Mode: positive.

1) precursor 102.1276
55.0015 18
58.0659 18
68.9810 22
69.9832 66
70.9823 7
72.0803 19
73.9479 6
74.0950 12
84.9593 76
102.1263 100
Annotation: Likely formula C6H15N ([M+H]+, ion C6H16N+). Some main peaks are unassigned, so the spectrum may be mixed. tR 4.0 min.

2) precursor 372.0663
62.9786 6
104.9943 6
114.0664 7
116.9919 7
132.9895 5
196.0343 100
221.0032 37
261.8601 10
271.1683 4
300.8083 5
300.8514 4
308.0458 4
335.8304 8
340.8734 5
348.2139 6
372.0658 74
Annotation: Losses from the precursor: C6H8O6 to 196.0343. Formula candidates: C13H14N3O10+, score 0.21; C14H18N3O5S2+, score 0.17. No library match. tR 3.8 min.

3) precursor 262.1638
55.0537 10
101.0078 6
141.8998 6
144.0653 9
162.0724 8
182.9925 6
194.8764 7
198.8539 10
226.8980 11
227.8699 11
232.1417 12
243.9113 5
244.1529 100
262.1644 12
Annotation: Likely formula C12H23NO5 ([M+H]+, ion C12H24NO5+). tR 3.8 min.
Peaks:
262.1644 = C12H24NO5+ precursor
244.1529 = C12H22NO4+
144.0653 = C6H10NO3+
55.0537 = C4H7+
Chance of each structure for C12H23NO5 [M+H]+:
0.13 O=CC(NC1CCCCC1)C(O)C(O)C(O)CO
0.87 something else

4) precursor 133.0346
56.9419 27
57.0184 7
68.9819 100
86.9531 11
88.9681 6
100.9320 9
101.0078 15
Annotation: Likely magnesium adduct ion: MgC3H9O4+. tR 3.8 min.

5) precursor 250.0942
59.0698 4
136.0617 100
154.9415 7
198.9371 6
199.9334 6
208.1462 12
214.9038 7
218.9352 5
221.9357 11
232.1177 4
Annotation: Best ion formula, uncertain: C10H12N5O3+. This scan alone may not settle the call. tR 4.4 min.
Peaks:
136.0617 = C5H6N5+
Chance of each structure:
0.26 Adenosine, Nc1ncnc2c1ncn2C1OC(CO)C(O)C1O as [M+H-H2O]+
0.05 Nc1ncnc2c1ncn2C1OC(CO)=CC1O as [M+H]+
0.03 5-(6-aminopurin-9-yl)-3-hydroxyoxolane-2-carbaldehyde, Nc1ncnc2c1ncn2C1CC(O)C(C=O)O1 as [M+H]+
0.66 something else

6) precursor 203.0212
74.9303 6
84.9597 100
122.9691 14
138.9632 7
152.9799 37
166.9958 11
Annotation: Reads as inorganic or metal-containing ion. tR 4.1 min.

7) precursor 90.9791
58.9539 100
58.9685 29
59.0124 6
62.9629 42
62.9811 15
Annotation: Reads as inorganic or metal-containing ion. tR 4.9 min.

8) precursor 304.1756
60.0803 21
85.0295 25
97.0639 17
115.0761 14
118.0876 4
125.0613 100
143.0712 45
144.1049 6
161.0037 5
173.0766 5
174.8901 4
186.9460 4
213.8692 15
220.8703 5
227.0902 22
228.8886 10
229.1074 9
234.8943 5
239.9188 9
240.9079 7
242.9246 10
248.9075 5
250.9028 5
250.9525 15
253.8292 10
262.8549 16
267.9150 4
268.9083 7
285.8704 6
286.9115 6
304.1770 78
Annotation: The ion is C14H26NO6+. tR 5.1 min.

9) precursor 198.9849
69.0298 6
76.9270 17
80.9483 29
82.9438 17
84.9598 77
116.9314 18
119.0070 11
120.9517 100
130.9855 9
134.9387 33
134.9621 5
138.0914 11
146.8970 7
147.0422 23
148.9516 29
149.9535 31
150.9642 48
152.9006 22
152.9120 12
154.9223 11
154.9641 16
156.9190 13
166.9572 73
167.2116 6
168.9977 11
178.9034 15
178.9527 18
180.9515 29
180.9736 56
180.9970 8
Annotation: Reads as inorganic or metal-containing ion. This scan alone may not settle the call. tR 3.7 min.

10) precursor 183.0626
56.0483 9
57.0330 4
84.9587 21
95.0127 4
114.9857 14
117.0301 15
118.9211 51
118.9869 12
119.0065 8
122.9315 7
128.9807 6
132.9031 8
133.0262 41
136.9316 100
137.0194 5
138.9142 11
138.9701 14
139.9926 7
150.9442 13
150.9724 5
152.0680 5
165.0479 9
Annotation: Reads as inorganic or metal-containing ion. This scan alone may not settle the call. tR 4.2 min.

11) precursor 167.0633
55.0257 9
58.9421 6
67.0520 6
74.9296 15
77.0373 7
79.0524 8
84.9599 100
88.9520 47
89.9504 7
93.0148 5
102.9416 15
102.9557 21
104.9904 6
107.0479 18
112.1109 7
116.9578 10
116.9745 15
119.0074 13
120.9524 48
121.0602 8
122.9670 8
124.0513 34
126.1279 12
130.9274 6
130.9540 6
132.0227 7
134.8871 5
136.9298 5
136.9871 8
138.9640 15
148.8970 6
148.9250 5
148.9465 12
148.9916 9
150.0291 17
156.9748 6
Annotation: Formula: undetermined. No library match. tR 3.9 min.

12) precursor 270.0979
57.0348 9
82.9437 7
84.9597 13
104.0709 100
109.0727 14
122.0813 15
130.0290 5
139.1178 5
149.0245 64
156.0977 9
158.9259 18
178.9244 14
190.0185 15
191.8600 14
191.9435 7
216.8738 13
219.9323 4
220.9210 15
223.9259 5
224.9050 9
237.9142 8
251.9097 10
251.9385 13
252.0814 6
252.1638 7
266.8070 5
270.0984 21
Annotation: Best ion formula, uncertain: C12H16NO6+. tR 4.5 min.
Peaks:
270.0984 = C12H16NO6+ precursor
149.0245 = C8H5O3+
122.0813 = C4H12NO3+
104.0709 = C4H10NO2+
57.0348 = C3H5O+

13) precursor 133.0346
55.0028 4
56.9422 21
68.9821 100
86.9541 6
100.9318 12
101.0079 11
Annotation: Likely magnesium adduct ion: MgC3H9O4+. tR 4.9 min.

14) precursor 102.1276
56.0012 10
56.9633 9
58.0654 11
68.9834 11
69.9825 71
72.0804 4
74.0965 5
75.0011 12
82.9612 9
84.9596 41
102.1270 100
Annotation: Likely formula C6H15N ([M+H]+, ion C6H16N+). Some main peaks are unassigned, so the spectrum may be mixed. tR 4.5 min.

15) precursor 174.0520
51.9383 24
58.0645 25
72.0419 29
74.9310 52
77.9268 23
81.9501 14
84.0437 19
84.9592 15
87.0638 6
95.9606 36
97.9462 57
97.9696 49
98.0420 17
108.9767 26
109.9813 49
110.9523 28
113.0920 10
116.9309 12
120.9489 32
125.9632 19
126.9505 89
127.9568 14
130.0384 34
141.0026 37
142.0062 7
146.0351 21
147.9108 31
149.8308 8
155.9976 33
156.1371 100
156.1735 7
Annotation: Best ion formula, uncertain: C8H9NNaO2+. This ion alone may not settle the call. Some main peaks are unassigned, so the spectrum may be mixed. tR 4.8 min.

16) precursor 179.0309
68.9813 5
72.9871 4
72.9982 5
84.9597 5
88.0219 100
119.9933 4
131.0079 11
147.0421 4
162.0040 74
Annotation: Best ion formula, uncertain: C5H11N2OS2+. tR 5.7 min.
Peaks:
162.0040 = C5H8NOS2+
119.9933 = C3H6NS2+
88.0219 = C3H6NS+
Chance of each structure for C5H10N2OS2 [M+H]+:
0.19 (2-amino-2-oxoethyl) N,N-dimethylcarbamodithioate, CN(C)C(=S)SCC(N)=O
0.81 something else

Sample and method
Species: Mus musculus
MS platform: 6545 Q-TOF LC/MS
Preparation in this study: BALF extracted with chloroform-methanol-water (1:3:1); LC-MS/MS on Agilent 6545 Q-TOF, Poroshell 120 SB-C18 column (2.1x100 mm, 2.7 um), positive mode.
Extract: chloroform-methanol-water (1:3:1)
Health: ARDS model
Latitude and longitude as deposited: 40.00 N, 83.02 W
Material: bronchoalveolar lavage fluid
Treatment: sham (no EV treatment)
Study: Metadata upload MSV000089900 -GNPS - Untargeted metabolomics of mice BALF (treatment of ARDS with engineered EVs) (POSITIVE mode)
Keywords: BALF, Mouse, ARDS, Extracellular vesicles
